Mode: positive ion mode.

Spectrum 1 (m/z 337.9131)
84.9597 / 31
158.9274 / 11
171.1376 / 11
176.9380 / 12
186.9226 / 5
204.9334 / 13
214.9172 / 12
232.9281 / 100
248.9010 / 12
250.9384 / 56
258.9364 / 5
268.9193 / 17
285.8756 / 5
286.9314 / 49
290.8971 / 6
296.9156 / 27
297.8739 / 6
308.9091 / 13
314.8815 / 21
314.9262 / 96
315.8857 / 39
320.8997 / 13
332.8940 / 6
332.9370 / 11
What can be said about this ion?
Reads as inorganic or metal-containing ion. Estimated probability 0.80. RT 388 s.

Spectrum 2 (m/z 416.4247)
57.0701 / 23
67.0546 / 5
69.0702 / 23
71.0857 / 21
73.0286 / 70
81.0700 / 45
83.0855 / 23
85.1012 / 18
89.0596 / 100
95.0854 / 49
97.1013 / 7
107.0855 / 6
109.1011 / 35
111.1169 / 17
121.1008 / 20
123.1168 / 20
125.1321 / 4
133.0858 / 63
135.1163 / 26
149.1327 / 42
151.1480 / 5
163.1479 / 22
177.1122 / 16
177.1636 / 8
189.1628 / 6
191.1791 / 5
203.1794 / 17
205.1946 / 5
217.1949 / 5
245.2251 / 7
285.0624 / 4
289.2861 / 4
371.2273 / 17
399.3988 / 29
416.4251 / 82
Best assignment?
Composition C29H54N+; not identified further. Estimated probability 0.90. RT 150 s.
Annotated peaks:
  416.4251 = C29H54N+ (precursor)
  399.3988 = C29H51+ (loss of NH3)
  217.1949 = C16H25+ (loss of C13H29N)
  205.1946 = C15H25+
  203.1794 = C15H23+
  191.1791 = C14H23+
  189.1628 = C14H21+
  177.1636 = C13H21+
  163.1479 = C12H19+
  151.1480 = C11H19+
  149.1327 = C11H17+
  135.1163 = C10H15+
  125.1321 = C9H17+
  123.1168 = C9H15+
  121.1008 = C9H13+
  111.1169 = C8H15+
  109.1011 = C8H13+
  107.0855 = C8H11+
  97.1013 = C7H13+
  95.0854 = C7H11+
  85.1012 = C6H13+
  83.0855 = C6H11+
  81.0700 = C6H9+
  71.0857 = C5H11+
  69.0702 = C5H9+
  67.0546 = C5H7+
  57.0701 = C4H9+

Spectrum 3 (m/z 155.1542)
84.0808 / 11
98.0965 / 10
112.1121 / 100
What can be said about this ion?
Likely formula C9H18N2 ([M+H]+, ion C9H19N2+). Estimated probability 0.82. RT 318 s.
Annotated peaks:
  112.1121 = C7H14N+ (loss of C2H5N)
  98.0965 = C6H12N+ (loss of C3H7N)
  84.0808 = C5H10N+ (loss of C4H9N)

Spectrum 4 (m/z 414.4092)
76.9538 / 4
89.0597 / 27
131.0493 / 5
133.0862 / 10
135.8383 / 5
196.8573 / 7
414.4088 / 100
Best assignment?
By mass alone: 133.0862 C6H13O3+, 89.0597 C4H9O2+. RT 314 s.

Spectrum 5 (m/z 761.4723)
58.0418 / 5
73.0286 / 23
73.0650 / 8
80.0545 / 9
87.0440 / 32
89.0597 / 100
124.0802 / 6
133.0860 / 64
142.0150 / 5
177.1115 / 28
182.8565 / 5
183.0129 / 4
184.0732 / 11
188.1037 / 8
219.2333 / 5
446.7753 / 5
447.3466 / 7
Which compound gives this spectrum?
By mass alone: 133.0860 C6H13O3+, 89.0597 C4H9O2+, 87.0440 C4H7O2+, 73.0650 C4H9O+, 73.0286 C3H5O2+. RT 141 s.

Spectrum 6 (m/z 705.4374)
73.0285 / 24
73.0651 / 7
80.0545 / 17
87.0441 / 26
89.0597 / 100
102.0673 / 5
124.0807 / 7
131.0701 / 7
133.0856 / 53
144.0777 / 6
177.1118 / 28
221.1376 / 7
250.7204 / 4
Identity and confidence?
By mass alone: 133.0856 C6H13O3+, 131.0701 C6H11O3+, 89.0597 C4H9O2+, 87.0441 C4H7O2+, 73.0651 C4H9O+, 73.0285 C3H5O2+. RT 139 s.

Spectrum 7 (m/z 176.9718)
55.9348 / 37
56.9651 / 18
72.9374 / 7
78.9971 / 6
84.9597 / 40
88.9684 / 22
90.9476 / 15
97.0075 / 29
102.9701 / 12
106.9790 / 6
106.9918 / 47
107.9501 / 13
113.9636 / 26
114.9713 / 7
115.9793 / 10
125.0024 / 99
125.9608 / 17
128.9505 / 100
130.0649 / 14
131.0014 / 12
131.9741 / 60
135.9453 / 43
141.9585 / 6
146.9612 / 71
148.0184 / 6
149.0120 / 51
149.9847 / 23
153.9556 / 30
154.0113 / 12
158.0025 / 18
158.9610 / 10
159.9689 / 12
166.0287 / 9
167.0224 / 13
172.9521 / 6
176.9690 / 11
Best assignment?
Reads as inorganic or metal-containing ion. Estimated probability 0.80. RT 405 s.

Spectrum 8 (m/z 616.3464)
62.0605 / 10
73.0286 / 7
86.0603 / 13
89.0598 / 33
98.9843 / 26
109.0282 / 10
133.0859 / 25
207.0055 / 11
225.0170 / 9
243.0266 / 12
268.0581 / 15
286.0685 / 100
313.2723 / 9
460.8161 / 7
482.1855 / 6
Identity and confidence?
Likely formula C27H54NO12P ([M+H]+, ion C27H55NO12P+). Estimated probability 0.78. RT 355 s.
Chance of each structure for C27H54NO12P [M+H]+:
  CCCCCCCCCCCCCCCC(=O)OCC(O)COC1OC(COP(=O)(O)OCCN)C(O)C(O)C1O (in silico) 0.16
  not listed 0.84
Annotated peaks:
  286.0685 = C8H17NO8P+
  268.0581 = C8H15NO7P+
  243.0266 = C6H12O8P+
  207.0055 = C6H8O6P+
  133.0859 = C6H13O3+
  109.0282 = C6H5O2+
  98.9843 = H4O4P+
  89.0598 = C4H9O2+
  86.0603 = C4H8NO+
  73.0286 = C3H5O2+
  62.0605 = C2H8NO+

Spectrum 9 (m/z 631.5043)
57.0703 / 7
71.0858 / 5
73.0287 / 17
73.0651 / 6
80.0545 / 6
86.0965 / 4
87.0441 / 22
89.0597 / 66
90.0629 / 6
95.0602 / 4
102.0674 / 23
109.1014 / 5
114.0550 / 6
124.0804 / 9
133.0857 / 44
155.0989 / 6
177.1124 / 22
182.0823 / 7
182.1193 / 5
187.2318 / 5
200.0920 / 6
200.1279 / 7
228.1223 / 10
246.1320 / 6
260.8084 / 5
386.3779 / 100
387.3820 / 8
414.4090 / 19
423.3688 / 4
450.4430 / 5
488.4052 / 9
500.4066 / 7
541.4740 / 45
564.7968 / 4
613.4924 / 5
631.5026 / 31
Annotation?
Tentative composition C38H67N2O5+. Estimated probability 0.54. RT 153 s.
Annotated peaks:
  631.5026 = C38H67N2O5+ (precursor)
  613.4924 = C38H65N2O4+ (loss of H2O)
  541.4740 = C35H61N2O2+ (loss of C3H6O3)
  414.4090 = C29H52N+
  386.3779 = C27H48N+
  228.1223 = C11H18NO4+
  200.1279 = C10H18NO3+
  200.0920 = C9H14NO4+
  114.0550 = C5H8NO2+
  109.1014 = C8H13+
  95.0602 = C5H7N2+
  87.0441 = C4H7O2+
  86.0965 = C5H12N+
  73.0651 = C4H9O+
  73.0287 = C3H5O2+
  71.0858 = C5H11+
  57.0703 = C4H9+

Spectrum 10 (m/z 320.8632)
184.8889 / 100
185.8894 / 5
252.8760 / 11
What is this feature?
Reads as inorganic or metal-containing ion. Estimated probability 0.80. RT 360 s.

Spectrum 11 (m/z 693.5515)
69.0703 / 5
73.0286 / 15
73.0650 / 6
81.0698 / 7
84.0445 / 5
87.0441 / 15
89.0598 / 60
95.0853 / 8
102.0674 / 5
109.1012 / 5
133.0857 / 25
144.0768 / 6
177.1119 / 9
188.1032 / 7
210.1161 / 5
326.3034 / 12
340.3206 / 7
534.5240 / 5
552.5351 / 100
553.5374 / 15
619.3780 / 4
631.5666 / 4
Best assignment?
By mass alone: 144.0768 C5H10N3O2+, 133.0857 C6H13O3+, 95.0853 C7H11+, 89.0598 C4H9O2+, 87.0441 C4H7O2+, 81.0698 C6H9+, 73.0650 C4H9O+, 73.0286 C3H5O2+, 69.0703 C5H9+. RT 370 s.

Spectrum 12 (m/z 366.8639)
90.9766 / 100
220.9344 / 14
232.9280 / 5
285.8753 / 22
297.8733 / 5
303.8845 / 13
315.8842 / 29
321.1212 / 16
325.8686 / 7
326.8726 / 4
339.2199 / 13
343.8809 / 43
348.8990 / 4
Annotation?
Reads as inorganic or metal-containing ion. Estimated probability 0.80. RT 68 s.

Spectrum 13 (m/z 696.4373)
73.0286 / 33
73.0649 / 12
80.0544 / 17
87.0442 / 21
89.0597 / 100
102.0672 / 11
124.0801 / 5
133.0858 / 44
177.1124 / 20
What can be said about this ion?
Likely HO-PEG15-OH, OCCOCCOCCOCCOCCOCCOCCOCCOCCOCCOCCOCCOCCOCCOCCO or a close isomer (C30H62O16, [M+NH4]+). Likely class: Organooxygen compounds. Estimated probability 0.88. RT 140 s.
Chance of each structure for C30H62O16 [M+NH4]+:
  HO-PEG15-OH, OCCOCCOCCOCCOCCOCCOCCOCCOCCOCCOCCOCCOCCOCCOCCO 0.43
  not listed 0.57
Annotated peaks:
  177.1124 = C8H17O4+
  133.0858 = C6H13O3+
  89.0597 = C4H9O2+
  87.0442 = C4H7O2+
  73.0649 = C4H9O+
  73.0286 = C3H5O2+

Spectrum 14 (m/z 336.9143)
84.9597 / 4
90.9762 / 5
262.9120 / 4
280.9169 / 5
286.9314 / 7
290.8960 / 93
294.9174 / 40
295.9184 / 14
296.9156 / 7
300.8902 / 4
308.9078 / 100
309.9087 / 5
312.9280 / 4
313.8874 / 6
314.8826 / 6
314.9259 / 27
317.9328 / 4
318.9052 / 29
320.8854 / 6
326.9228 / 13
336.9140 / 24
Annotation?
Reads as inorganic or metal-containing ion. Estimated probability 0.65. RT 74 s.

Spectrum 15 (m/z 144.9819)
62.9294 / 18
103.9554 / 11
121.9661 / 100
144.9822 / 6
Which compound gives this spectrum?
Reads as inorganic or metal-containing ion. Estimated probability 0.80. RT 172 s.

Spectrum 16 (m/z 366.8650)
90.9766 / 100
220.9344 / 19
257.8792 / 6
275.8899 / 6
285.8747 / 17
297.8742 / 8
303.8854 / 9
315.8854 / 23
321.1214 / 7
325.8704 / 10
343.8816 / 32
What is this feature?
Reads as inorganic or metal-containing ion. Estimated probability 0.80. RT 409 s.

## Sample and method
Acquired on: Q Exactive
Study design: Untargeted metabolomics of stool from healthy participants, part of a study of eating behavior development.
Method: C18 RP-UHPLC, Q Exactive, positive mode
Run type: blank
Study: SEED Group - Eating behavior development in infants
